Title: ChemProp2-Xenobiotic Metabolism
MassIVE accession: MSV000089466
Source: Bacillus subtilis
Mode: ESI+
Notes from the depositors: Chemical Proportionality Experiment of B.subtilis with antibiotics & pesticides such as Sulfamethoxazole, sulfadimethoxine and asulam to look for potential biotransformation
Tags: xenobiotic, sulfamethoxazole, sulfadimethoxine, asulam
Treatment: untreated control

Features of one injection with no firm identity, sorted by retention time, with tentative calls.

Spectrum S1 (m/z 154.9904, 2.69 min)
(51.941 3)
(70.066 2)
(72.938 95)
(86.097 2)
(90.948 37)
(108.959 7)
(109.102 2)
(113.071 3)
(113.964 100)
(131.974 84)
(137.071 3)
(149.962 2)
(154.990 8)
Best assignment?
Likely inorganic or metal-containing ion. (p = 0.80)

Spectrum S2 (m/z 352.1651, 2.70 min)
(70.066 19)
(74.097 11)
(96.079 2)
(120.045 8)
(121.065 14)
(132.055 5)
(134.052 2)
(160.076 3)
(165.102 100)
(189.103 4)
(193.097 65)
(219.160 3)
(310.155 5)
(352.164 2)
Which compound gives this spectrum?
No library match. Ranked ion formulas (unconfirmed): C20H22N3O3+ (64% of fragment height). Small ions: 165.102 C9H13N2O+, 121.065 C8H9O+.

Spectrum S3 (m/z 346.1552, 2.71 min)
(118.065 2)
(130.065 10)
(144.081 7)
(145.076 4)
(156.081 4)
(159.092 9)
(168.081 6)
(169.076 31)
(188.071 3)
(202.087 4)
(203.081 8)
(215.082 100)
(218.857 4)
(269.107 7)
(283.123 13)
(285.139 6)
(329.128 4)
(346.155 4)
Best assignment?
Tentatively O=C(O)C1Cc2c([nH]c3ccccc23)C(Cc2c[nH]c3ccccc23)N1 (C21H19N3O2, [M+H]+). Likely class: Harmala alkaloids. (p = 0.64).
Peaks:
346.155 C21H20N3O2+ (precursor)
285.139 C20H17N2+ (loss of CH3NO2)
283.123 C20H15N2+ (loss of CH5NO2)
269.107 C19H13N2+ (loss of C2H7NO2)
215.082 C12H11N2O2+
203.081 C11H11N2O2+
169.076 C11H9N2+
168.081 C12H10N+
159.092 C10H11N2+
156.081 C11H10N+
144.081 C10H10N+
130.065 C9H8N+
Candidates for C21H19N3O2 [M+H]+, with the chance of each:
O=C(O)C1Cc2c([nH]c3ccccc23)C(Cc2c[nH]c3ccccc23)N1, p=0.64
O=C(O)C1Cc2c([nH]c3ccccc23)C(Cc2cc3ccccc3[nH]2)N1, p=0.04
not listed, p=0.32

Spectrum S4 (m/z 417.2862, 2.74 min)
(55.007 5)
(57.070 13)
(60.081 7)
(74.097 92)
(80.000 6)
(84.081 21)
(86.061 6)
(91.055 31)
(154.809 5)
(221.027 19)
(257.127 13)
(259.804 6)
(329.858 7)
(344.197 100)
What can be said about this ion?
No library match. No formula scored well. Small ions: 91.055 C7H7+, 86.061 C4H8NO+, 84.081 C5H10N+. Commonly read as 91.055 (benzyl or tropylium), 84.081 (lysine or pipecolate immonium), though other structures fit.

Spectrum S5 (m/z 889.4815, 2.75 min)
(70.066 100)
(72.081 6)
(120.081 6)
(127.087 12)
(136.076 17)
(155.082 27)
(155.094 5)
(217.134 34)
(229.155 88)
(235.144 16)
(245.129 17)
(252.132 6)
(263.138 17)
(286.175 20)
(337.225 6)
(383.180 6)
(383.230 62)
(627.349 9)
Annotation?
[M+H]+ of C46H64N8O10; a weak lead is CCC(C)C(NC(=O)C1CCCN1C(=O)CNC(=O)C1CCCN1C(=O)C(Cc1ccccc1)NC(=O)C1CCCN1C(=O)C(Cc1ccc(O)cc1)NC(=O)C(N)C(C)C)C(=O)O or something close to it. Likely class: Carboxylic acids and derivatives. (p = 0.52).
Peaks:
337.225 C17H29N4O3+
286.175 C11H22N6O3+•
263.138 C12H17N5O2+•
245.129 C14H17N2O2+
235.144 C13H19N2O2+
229.155 C11H21N2O3+
217.134 C13H17N2O+
155.094 C6H11N4O+
155.082 C7H11N2O2+
136.076 C8H10NO+
127.087 C6H11N2O+
120.081 C8H10N+
72.081 C4H10N+
70.066 C4H8N+
Candidates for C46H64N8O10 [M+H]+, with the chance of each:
CCC(C)C(NC(=O)C1CCCN1C(=O)CNC(=O)C1CCCN1C(=O)C(Cc1ccccc1)NC(=O)C1CCCN1C(=O)C(Cc1ccc(O)cc1)NC(=O)C(N)C(C)C)C(=O)O, p=0.23
CCC(C)C(NC(=O)C1CCCN1C(=O)CNC(=O)C1CCCN1C(=O)C(Cc1ccccc1)NC(=O)C1CCCN1C(=O)C(NC(=O)C(N)Cc1ccc(O)cc1)C(C)C)C(=O)O (in silico), p=0.03
not listed, p=0.74

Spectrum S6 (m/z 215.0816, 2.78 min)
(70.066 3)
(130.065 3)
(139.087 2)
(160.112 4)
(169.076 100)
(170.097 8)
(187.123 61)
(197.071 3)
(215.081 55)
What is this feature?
Ion C12H11N2O2+, likely [M+H]+ of C12H10N2O2; structure open. (p = 0.86).
Peaks:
215.081 C12H11N2O2+ (precursor)
169.076 C11H9N2+ (loss of CH2O2)
Candidates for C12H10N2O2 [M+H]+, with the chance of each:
4,9-dihydro-3H-pyrido[3,4-b]indole-3-carboxylic acid, O=C(O)C1Cc2c([nH]c3ccccc23)C=N1, p=0.45
cyanomethyl 2-(1H-indol-3-yl)acetate, N#CCOC(=O)Cc1c[nH]c2ccccc12, p=0.03
not listed, p=0.52

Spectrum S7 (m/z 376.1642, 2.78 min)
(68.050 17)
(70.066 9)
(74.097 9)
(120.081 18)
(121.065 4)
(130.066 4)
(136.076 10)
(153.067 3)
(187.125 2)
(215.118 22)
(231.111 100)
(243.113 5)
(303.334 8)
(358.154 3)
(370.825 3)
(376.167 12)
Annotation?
Ion formula probably C20H23N3NaO3+. This ion alone may not settle the call. (p = 0.80).
Peaks:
376.167 C20H23N3NaO3+ (precursor)
243.113 C14H15N2O2+
231.111 C11H16N2NaO2+
215.118 C13H15N2O+
136.076 C8H10NO+
130.066 C9H8N+
121.065 C8H9O+
120.081 C8H10N+
74.097 C4H12N+
70.066 C4H8N+
68.050 C4H6N+

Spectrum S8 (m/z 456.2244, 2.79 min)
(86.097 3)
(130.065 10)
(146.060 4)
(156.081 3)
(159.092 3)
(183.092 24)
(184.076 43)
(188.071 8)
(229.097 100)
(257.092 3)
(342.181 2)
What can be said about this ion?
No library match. No formula scored well. Small ions: 130.065 C9H8N+.
